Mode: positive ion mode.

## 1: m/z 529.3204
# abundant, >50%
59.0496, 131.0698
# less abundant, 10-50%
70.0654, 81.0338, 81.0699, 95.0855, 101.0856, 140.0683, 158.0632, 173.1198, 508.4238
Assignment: Fragments with one fitting formula: 95.0855 C7H11+, 81.0699 C6H9+, 81.0338 C5H5O+, 70.0654 C4H8N+, 59.0496 C3H7O+. RT = 252 s

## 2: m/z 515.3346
# abundant, >50%
515.3333 [C29H48NaO6+ (precursor)]
# less abundant, 10-50%
59.0496 [C3H7O+]
# low abundance, <10%
57.0338 [C3H5O+], 86.0966, 91.0542 [C7H7+], 95.0854 [C7H11+], 107.0850 [C8H11+], 117.0907 [C6H13O2+], 119.0861 [C9H11+], 125.0573 [C5H10NaO2+], 131.0702 [C6H11O3+], 140.0688, 175.1330 [C9H19O3+], 209.1144 [C10H18NaO3+], 228.0478, 234.2824, 258.9704, 329.2076 [C19H30NaO3+], 330.2139, 383.2934, 497.3242 [C29H46NaO5+ (H2O lost)], 498.3269
Assignment: Likely formula C29H48O6 ([M+Na]+, ion C29H48NaO6+). Estimated probability 0.81. RT = 253 s

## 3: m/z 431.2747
# abundant, >50%
431.2762 [C24H40NaO5+ (precursor)]
# less abundant, 10-50%
85.0285 [C4H5O2+]
# low abundance, <10%
60.0812, 67.0545 [C5H7+], 69.0701 [C5H9+], 81.0700 [C6H9+], 83.0855 [C6H11+], 90.9765, 93.0698 [C7H9+], 95.0855 [C7H11+], 97.1010 [C7H13+], 107.0853 [C8H11+], 109.1013 [C8H13+], 119.0854 [C9H11+], 121.1007 [C9H13+], 123.1165 [C9H15+], 133.1015 [C10H13+], 134.0443, 147.1165 [C11H15+], 149.1323 [C11H17+], 205.1947 [C15H25+], 223.2068 [C15H27O+], 287.2201 [C16H31O4+], 316.1583, 353.2460, 371.2585 [C24H35O3+ (H5NaO2 lost)], 389.2699 [C24H37O4+ (H3NaO lost)], 390.2710
Assignment: Tentatively Muricholic acid, CC(CCC(=O)O)C1CCC2C3C(O)C(O)C4CC(O)CCC4(C)C3CCC12C or a related isomer (C24H40O5, [M+Na]+). A better scan would help confirm this. Estimated probability 0.53. RT = 257 s.
Candidates for C24H40O5 [M+Na]+, with the chance of each: Muricholic acid, CC(CCC(=O)O)C1CCC2C3C(O)C(O)C4CC(O)CCC4(C)C3CCC12C, p=0.09 | 3alpha,11beta,12beta-Trihydroxy-5beta-cholan-24-oic Acid, CC(CCC(=O)O)C1CCC2C3CCC4CC(O)CCC4(C)C3C(O)C(O)C12C, p=0.05 | 1,3,12-Trihydroxycholan-24-oic acid, CC(CCC(=O)O)C1CCC2C3CCC4CC(O)CC(O)C4(C)C3CC(O)C12C, p=0.04 | none of these, p=0.82

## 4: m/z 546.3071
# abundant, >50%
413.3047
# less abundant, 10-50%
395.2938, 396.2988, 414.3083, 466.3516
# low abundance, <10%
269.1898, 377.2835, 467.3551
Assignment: Tentative composition C27H48NO8S+. A better scan would help confirm this. RT = 260 s

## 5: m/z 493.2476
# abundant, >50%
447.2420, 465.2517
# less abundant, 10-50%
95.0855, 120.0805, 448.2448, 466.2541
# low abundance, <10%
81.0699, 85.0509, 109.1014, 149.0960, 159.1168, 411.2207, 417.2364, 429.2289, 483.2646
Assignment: Neutral losses: CO to 465.2517, CH2O2 to 447.2420. Fragments with one fitting formula: 120.0805 C8H10N+, 95.0855 C7H11+. RT = 258 s

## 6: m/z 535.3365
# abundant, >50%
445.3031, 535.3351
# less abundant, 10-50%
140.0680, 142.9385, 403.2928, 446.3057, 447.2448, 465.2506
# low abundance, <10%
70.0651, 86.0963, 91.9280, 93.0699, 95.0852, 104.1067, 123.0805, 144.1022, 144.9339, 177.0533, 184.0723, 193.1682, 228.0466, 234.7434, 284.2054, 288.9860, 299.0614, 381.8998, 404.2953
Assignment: Neutral losses: C5H8O4 to 403.2928. Fragments with one fitting formula: 104.1067 C5H14NO+, 95.0852 C7H11+, 86.0963 C5H12N+. RT = 248 s

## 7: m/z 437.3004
# abundant, >50%
204.1746 [C14H22N+], 267.2062 [C15H27N2O2+], 276.1951 [C17H26NO2+], 437.2998 [C24H41N2O5+ (precursor)]
# less abundant, 10-50%
84.0807 [C5H10N+], 97.1011 [C7H13+], 125.0960 [C8H13O+], 205.1782, 268.2091, 277.1989, 321.2166 [C18H29N2O3+], 339.2281 [C18H31N2O4+ (C6H10O lost)], 340.2313, 355.2611, 419.2904 [C24H39N2O4+ (H2O lost)]
# low abundance, <10%
55.0547 [C4H7+], 71.0858 [C5H11+], 81.0698 [C6H9+], 83.0856 [C6H11+], 95.0855 [C7H11+], 107.0854 [C8H11+], 121.1008 [C9H13+], 130.0856 [C6H12NO2+], 138.1275 [C9H16N+], 149.0964 [C10H13O+], 258.1849 [C17H24NO+], 275.2118 [C17H27N2O+], 374.2680 [C23H36NO3+ (CH5NO2 lost)]
Assignment: Tentative composition C24H41N2O5+. Estimated probability 0.64. RT = 256 s

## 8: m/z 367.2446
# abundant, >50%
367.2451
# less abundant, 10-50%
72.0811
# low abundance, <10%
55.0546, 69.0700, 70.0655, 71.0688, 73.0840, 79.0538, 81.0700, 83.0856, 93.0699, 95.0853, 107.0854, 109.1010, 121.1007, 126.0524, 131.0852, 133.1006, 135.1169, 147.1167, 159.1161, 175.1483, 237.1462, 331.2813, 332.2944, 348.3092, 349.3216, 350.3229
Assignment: Fragments with one fitting formula: 159.1161 C12H15+, 147.1167 C11H15+, 135.1169 C10H15+, 133.1006 C10H13+, 121.1007 C9H13+, 109.1010 C8H13+, 107.0854 C8H11+, 95.0853 C7H11+, 93.0699 C7H9+, 81.0700 C6H9+, 72.0811 C4H10N+, 70.0655 C4H8N+, 69.0700 C5H9+, 55.0546 C4H7+. RT = 256 s

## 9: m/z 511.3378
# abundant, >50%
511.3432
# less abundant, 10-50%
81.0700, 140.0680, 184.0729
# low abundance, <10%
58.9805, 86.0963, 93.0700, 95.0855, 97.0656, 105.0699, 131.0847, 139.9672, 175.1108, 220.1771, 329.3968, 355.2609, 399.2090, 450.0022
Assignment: Fragments with one fitting formula: 131.0847 C10H11+, 105.0699 C8H9+, 97.0656 C6H9O+, 95.0855 C7H11+, 93.0700 C7H9+, 86.0963 C5H12N+, 81.0700 C6H9+. RT = 259 s

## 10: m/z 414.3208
# abundant, >50%
118.0862 [C5H12NO2+]
# less abundant, 10-50%
414.3221 [C23H44NO5+ (precursor)]
# low abundance, <10%
119.0900
Assignment: Likely formula C23H43NO5 ([M+H]+, ion C23H44NO5+). Likely class: Fatty Acyls. A better scan would help confirm this. Estimated probability 0.84. RT = 249 s

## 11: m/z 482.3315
# abundant, >50%
75.0265 [C3H7S+], 317.1784 [C16H29O4S+], 335.1893 [C19H29NO2S+•]
# less abundant, 10-50%
86.0963 [C5H12N+], 92.0526 [C3H10NS+], 95.0856 [C7H11+], 118.0862 [C5H12NO2+], 169.1341, 176.1069 [C11H14NO+], 241.1552, 289.1907, 318.1820, 336.1925, 353.2000 [C19H31NO3S+•]
# low abundance, <10%
81.0699 [C6H9+], 84.0808 [C5H10N+], 107.0856 [C8H11+], 109.1017 [C8H13+], 145.1013 [C11H13+], 149.1327 [C11H17+], 169.1696, 188.1420 [C13H18N+], 290.1942, 411.2915 [C24H43O3S+ (C3H5NO lost)], 429.2974, 446.3076 [C27H44NO2S+ (2 H2O lost)]
Assignment: Tentative composition C27H48NO4S+. Likely class: Steroids and steroid derivatives. Estimated probability 0.77. RT = 253 s.
Candidates for C27H47NO4S [M+H]+, with the chance of each: CSCCNC(=O)CCC(C)C1CCC2C3C(O)C(O)C4CC(O)CCC4(C)C3CCC12C, p=0.27 | CSCCNC1CCC2(C)C(C1)CC(O)C1C2CC(O)C2(C)C(C(C)CCC(=O)O)CCC12, p=0.19 | CSCCNC(=O)CCC(C)C1CCC2C3C(O)CC4CC(O)CCC4(C)C3CC(O)C12C, p=0.04 | none of these, p=0.50

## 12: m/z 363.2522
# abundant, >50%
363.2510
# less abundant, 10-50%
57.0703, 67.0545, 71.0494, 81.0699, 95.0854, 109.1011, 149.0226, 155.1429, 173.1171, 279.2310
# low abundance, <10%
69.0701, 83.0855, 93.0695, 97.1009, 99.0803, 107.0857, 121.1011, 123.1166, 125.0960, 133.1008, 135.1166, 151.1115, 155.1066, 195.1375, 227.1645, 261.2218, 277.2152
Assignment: Ranked ion formulas (unconfirmed): C22H35O4+ (score 0.82, explains 100%). Under C22H35O4+: assigned ions: 279.2310 C18H31O2+, 277.2152 C18H29O2+, 261.2218 C18H29O+, 227.1645 C13H23O3+, 195.1375 C12H19O2+, 173.1171 C9H17O3+, 155.1429 C10H19O+, 155.1066 C9H15O2+, 151.1115 C10H15O+, 149.0226 C8H5O3+, 135.1166 C10H15+, 133.1008 C10H13+, 125.0960 C8H13O+, 123.1166 C9H15+, 121.1011 C9H13+, 109.1011 C8H13+, 107.0857 C8H11+, 99.0803 C6H11O+, 97.1009 C7H13+, 95.0854 C7H11+, 93.0695 C7H9+, 83.0855 C6H11+, 81.0699 C6H9+, 71.0494 C4H7O+, 69.0701 C5H9+, 67.0545 C5H7+, 57.0703 C4H9+. RT = 263 s

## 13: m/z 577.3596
# abundant, >50%
505.3348, 577.3556 [C27H54NaO11+ (precursor)]
# less abundant, 10-50%
506.3384
# low abundance, <10%
70.0654, 81.0699 [C6H9+], 86.0965, 118.0860, 140.0681, 147.0444 [C9H7O2+], 168.0376, 177.0541 [C10H9O3+], 440.8038, 456.3995, 542.9485
Assignment: Likely formula C27H54O11 ([M+Na]+, ion C27H54NaO11+). Estimated probability 0.72. RT = 259 s.
Candidates for C27H54O11 [M+Na]+, with the chance of each: CCCCCCCCOCCOCCOCCOCCOCCOCCOCCOCCOCCC(=O)O, p=0.51 | none of these, p=0.49

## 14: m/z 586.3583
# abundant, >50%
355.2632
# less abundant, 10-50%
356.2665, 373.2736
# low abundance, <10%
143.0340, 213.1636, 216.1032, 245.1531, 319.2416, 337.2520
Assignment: Likely formula C30H48O10 ([M+NH4]+, ion C30H52NO10+). Some main peaks are unassigned, so the spectrum may be mixed. RT = 250 s

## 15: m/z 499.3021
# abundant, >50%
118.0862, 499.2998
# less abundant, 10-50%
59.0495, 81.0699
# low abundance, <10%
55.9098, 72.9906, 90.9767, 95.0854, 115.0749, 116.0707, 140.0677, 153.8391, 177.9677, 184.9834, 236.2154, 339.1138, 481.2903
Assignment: Fragments with one fitting formula: 118.0862 C5H12NO2+, 116.0707 C5H10NO2+, 81.0699 C6H9+, 59.0495 C3H7O+. RT = 251 s

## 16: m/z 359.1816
# abundant, >50%
359.1827 [C19H28NaO5+ (precursor)]
# less abundant, 10-50%
341.1725 [C19H26NaO4+ (H2O lost)]
# low abundance, <10%
62.0605, 67.0545 [C5H7+], 69.0702 [C5H9+], 72.0810, 79.0543 [C6H7+], 81.0700 [C6H9+], 83.0857 [C6H11+], 93.0697 [C7H9+], 95.0852 [C7H11+], 105.0331 [C7H5O+], 105.0698 [C8H9+], 107.0853 [C8H11+], 109.1011 [C8H13+], 111.0807 [C7H11O+], 119.0854 [C9H11+], 121.1011 [C9H13+], 131.0855 [C10H11+], 135.1166 [C10H15+], 147.1168 [C11H15+], 149.1323 [C11H17+], 162.1359, 163.0754 [C10H11O2+], 312.2885, 322.2729, 324.2879, 335.1890
Assignment: Likely formula C19H28O5 ([M+Na]+, ion C19H28NaO5+). Estimated probability 0.89. RT = 258 s

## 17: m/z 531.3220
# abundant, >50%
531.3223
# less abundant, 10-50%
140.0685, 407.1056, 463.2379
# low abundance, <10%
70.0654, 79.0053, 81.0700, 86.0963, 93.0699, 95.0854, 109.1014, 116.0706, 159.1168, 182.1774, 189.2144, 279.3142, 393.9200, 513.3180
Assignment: Fragments with one fitting formula: 159.1168 C12H15+, 116.0706 C5H10NO2+, 109.1014 C8H13+, 95.0854 C7H11+, 93.0699 C7H9+, 86.0963 C5H12N+, 81.0700 C6H9+, 70.0654 C4H8N+. RT = 250 s

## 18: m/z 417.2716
# abundant, >50%
85.0285 [C4H5O2+], 417.2720 [C22H38N2NaO4+ (precursor)]
# less abundant, 10-50%
118.0860 [C5H12NO2+], 167.0703 [C9H11O3+], 371.2086, 389.2195
# low abundance, <10%
60.0811 [C3H10N+], 81.0698 [C6H9+], 90.9766, 95.0857 [C7H11+], 97.1013 [C7H13+], 107.0855 [C8H11+], 109.1012 [C8H13+], 121.1009 [C9H13+], 133.0998, 135.1165 [C10H15+], 147.1167 [C11H15+], 335.1892, 381.3064, 399.2628 [C22H36N2NaO3+ (H2O lost)], 400.3071
Assignment: Tentative composition C22H38N2NaO4+. Another ion of the same compound would help confirm this. Estimated probability 0.74. RT = 263 s

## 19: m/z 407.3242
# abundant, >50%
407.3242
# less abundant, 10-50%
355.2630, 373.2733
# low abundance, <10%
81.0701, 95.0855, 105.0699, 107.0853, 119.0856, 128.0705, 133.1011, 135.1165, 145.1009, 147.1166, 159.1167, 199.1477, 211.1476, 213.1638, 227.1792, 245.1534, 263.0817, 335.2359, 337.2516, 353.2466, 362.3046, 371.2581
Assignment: Neutral losses: CH3NO to 362.3046. Fragments with one fitting formula: 159.1167 C12H15+, 147.1166 C11H15+, 145.1009 C11H13+, 133.1011 C10H13+, 107.0853 C8H11+, 105.0699 C8H9+, 95.0855 C7H11+, 81.0701 C6H9+. RT = 252 s

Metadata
Organism: Mus musculus
Acquired on: Q Exactive
Material: feces
Strain: C57BL/6N
Method: C18 UHPLC, Q Exactive, positive mode
Data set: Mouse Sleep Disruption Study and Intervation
Tags: Sleep Disruption
